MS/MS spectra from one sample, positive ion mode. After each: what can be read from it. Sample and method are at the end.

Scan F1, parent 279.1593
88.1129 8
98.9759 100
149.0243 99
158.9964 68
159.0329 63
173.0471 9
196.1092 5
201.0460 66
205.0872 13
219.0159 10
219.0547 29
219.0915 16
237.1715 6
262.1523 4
Likely calcium adduct ion: CaC10H27N2O4+. Possibly formed in the source. Observed at 208 s.

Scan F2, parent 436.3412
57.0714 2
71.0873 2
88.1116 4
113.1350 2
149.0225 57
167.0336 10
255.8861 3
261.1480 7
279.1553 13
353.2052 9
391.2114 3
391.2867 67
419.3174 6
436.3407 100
Best ion formula, uncertain: C26H46NO4+. This scan alone may not settle the call. Observed at 510 s.

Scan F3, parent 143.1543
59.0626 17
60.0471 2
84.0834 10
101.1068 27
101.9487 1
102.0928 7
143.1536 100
Ion C8H19N2+, likely [M+H]+ of C8H18N2; structure open. Observed at 205 s.

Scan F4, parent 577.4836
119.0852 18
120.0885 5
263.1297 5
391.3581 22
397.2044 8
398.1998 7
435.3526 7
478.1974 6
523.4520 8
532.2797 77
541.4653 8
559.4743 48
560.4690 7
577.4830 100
Best ion formula, uncertain: C36H65O5+. This scan alone may not settle the call. Observed at 206 s.
Annotated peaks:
- 119.0852 C9H11+
- 263.1297 C15H19O4+
- 391.3581 C26H47O2+ loss of C10H18O3
- 523.4520 C36H59O2+ loss of 3 H2O
- 541.4653 C36H61O3+ loss of 2 H2O
- 559.4743 C36H63O4+ loss of H2O
- 577.4830 precursor

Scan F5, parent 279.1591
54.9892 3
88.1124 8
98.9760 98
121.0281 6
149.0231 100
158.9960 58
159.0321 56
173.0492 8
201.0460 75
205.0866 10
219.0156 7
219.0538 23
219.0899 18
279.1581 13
Likely calcium adduct ion: CaC10H27N2O4+. Observed at 218 s.

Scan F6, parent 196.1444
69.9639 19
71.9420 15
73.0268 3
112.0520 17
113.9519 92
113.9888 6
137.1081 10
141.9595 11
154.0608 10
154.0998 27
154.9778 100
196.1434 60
Best ion formula, uncertain: C10H18N3O+. Another ion of the same compound would help confirm this. Some main peaks are unassigned, so the spectrum may be mixed. Observed at 215 s.

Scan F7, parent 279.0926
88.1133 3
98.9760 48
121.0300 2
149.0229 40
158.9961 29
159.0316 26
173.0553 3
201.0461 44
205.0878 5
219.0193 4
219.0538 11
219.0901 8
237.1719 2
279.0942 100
Ion formula C18H16OP+; adduct and structure open. Some main peaks are unassigned, so the spectrum may be mixed. Observed at 197 s.

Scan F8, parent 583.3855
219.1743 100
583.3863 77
Best ion formula, uncertain: C33H51N4O5+. Observed at 154 s.
Annotated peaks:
- 219.1743 C15H23O+
- 583.3863 precursor
Structure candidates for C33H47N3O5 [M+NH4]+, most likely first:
- CC(C)(C)c1cc(Cn2c(=O)[nH]c(=O)n(Cc3cc(C(C)(C)C)c(O)c(C(C)(C)C)c3)c2=O)cc(C(C)(C)C)c1O (46%)
- not listed (54%)

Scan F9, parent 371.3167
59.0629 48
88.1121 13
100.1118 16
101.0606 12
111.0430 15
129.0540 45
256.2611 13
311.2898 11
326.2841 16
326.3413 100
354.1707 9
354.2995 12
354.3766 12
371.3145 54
Ion formula C22H43O4+; adduct and structure open. This scan alone may not settle the call. Observed at 238 s.

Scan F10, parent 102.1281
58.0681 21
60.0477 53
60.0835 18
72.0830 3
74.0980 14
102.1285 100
Best ion formula, uncertain: C6H16N+. Observed at 494 s.

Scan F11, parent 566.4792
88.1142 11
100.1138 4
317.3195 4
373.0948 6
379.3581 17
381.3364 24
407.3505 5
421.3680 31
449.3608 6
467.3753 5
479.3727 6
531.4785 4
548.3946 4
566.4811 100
Best ion formula, uncertain: C34H64NO5+. Observed at 262 s.
Annotated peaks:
- 317.3195 C23H41+
- 379.3581 C25H47O2+ loss of C9H17NO3
- 381.3364 C24H45O3+ loss of C10H19NO2
- 407.3505 C26H47O3+ loss of C8H17NO2
- 421.3680 C27H49O3+ loss of C7H15NO2
- 449.3608 C28H49O4+ loss of C6H15NO
- 467.3753 C28H51O5+ loss of C6H13N
- 479.3727 C29H51O5+ loss of C5H13N
- 566.4811 precursor

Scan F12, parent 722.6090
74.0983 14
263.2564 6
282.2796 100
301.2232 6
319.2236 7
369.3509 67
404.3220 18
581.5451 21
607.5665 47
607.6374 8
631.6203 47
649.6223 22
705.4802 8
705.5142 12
Best ion formula, uncertain: C47H80NO4+. This scan alone may not settle the call. Observed at 511 s.
Annotated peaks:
- 282.2796 C18H36NO+
- 369.3509 C27H45+
- 607.5665 C39H75O4+ loss of C8H5N
- 631.6203 C46H79+ loss of CHNO4

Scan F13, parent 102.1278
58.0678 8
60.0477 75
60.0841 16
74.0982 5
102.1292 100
Best ion formula, uncertain: C6H16N+. Observed at 197 s.

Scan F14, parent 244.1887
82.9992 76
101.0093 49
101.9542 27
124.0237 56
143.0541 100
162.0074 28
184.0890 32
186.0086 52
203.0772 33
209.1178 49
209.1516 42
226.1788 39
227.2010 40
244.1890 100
Precursor loses H2O to 226.1788, H2O + NH3 to 209.1516. No confident formula. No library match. Observed at 182 s.

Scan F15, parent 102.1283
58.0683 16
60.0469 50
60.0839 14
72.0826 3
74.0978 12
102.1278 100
Best ion formula, uncertain: C6H16N+. Observed at 471 s.

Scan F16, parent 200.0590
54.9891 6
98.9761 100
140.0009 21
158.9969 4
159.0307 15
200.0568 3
Likely calcium adduct ion: CaC7H14NO3+. Observed at 208 s.

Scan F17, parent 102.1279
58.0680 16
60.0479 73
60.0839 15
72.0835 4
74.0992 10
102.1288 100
Best ion formula, uncertain: C6H16N+. Observed at 458 s.

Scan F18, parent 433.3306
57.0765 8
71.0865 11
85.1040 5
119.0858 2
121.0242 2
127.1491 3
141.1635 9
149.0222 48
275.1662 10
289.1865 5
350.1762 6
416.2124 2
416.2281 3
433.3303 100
Ion formula C27H45O4+; adduct and structure open. This scan alone may not settle the call. Observed at 313 s.

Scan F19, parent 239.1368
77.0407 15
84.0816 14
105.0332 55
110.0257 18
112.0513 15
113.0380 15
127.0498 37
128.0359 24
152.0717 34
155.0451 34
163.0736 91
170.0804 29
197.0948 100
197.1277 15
Precursor loses C2H2O to 197.1277. By mass alone: 127.0498 C5H7N2O2+, 84.0816 C5H10N+. No confident formula. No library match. Observed at 461 s.

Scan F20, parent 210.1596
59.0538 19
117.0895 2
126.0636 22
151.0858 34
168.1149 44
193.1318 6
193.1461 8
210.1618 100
Best ion formula, uncertain: C11H20N3O+. This scan alone may not settle the call. Observed at 220 s.

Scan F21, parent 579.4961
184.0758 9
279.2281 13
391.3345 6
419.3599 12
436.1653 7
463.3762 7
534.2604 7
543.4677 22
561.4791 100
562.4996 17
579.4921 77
Best ion formula, uncertain: C36H67O5+. This scan alone may not settle the call. Observed at 211 s.

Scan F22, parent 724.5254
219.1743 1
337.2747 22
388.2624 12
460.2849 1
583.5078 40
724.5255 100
A weak lead: PE O-36:5, C41H74NO7P, [M+H]+. Observed at 379 s.
Annotated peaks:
- 337.2747 C21H37O3+
- 583.5078 C39H67O3+ loss of C2H8NO4P
- 724.5255 precursor

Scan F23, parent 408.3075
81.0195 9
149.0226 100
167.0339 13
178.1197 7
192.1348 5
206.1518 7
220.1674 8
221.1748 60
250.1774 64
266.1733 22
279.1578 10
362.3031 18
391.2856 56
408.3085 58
Ion C24H42NO4+, likely [M+NH4]+ of C24H38O4; structure open. Class: Benzene and substituted derivatives. Observed at 195 s.
Annotated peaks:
- 149.0226 C8H5O3+
- 167.0339 C8H7O4+
- 221.1748 C11H25O4+ loss of C13H17N
- 279.1578 C16H23O4+ loss of C8H19N
- 391.2856 C24H39O4+ loss of NH3
- 408.3085 precursor
Structure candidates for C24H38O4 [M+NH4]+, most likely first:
- Bis(2-ethylhexyl) terephthalate, CCCCC(CC)COC(=O)c1ccc(C(=O)OCC(CC)CCCC)cc1 (30%)
- bis(2-ethylhexyl) benzene-1,3-dicarboxylate, CCCCC(CC)COC(=O)c1cccc(C(=O)OCC(CC)CCCC)c1 (9%)
- dioctyl benzene-1,4-dicarboxylate, CCCCCCCCOC(=O)c1ccc(C(=O)OCCCCCCCC)cc1 (6%)
- bis(6-methylheptyl) benzene-1,3-dicarboxylate, CC(C)CCCCCOC(=O)c1cccc(C(=O)OCCCCCC(C)C)c1 (4%)
- dioctyl benzene-1,3-dicarboxylate, CCCCCCCCOC(=O)c1cccc(C(=O)OCCCCCCCC)c1 (4%)
- not listed (47%)

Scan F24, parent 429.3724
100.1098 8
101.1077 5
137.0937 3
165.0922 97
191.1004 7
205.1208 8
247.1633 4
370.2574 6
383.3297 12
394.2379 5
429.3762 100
Ion formula C29H49O2+; adduct and structure open. This scan alone may not settle the call. Observed at 313 s.
Annotated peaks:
- 165.0922 C10H13O2+
- 383.3297 C27H43O+ loss of C2H6O
- 429.3762 precursor

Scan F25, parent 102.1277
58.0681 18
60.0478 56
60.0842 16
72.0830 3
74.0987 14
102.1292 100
Best ion formula, uncertain: C6H16N+. Observed at 481 s.

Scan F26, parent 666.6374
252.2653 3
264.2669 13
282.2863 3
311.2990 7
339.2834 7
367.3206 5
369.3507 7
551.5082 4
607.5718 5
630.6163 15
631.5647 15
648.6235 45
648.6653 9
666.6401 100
Best ion formula, uncertain: C42H84NO4+. This scan alone may not settle the call. Observed at 518 s.

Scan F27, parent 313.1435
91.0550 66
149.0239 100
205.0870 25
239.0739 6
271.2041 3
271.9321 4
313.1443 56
Likely Benzyl butyl phthalate, CCCCOC(=O)c1ccccc1C(=O)OCc1ccccc1 or a close isomer (C19H20O4, [M+H]+). Class: Benzene and substituted derivatives. Observed at 210 s.
Annotated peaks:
- 91.0550 C7H7+
- 149.0239 C8H5O3+ loss of C11H16O
- 205.0870 C12H13O3+ loss of C7H8O
- 313.1443 precursor
Structure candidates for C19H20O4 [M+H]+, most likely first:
- Benzyl butyl phthalate, CCCCOC(=O)c1ccccc1C(=O)OCc1ccccc1 (45%)
- not listed (55%)

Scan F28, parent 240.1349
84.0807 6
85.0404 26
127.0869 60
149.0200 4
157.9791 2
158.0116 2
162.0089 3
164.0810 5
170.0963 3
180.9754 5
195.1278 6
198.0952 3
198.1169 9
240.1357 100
By mass alone: 85.0404 C3H5N2O+, 84.0807 C5H10N+. No confident formula. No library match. Observed at 236 s.

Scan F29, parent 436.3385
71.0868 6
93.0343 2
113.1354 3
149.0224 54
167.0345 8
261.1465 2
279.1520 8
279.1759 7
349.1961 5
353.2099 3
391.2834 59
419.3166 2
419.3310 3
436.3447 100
Best ion formula, uncertain: C26H46NO4+. This scan alone may not settle the call. Observed at 476 s.

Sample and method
Run type: pooled QC
Method: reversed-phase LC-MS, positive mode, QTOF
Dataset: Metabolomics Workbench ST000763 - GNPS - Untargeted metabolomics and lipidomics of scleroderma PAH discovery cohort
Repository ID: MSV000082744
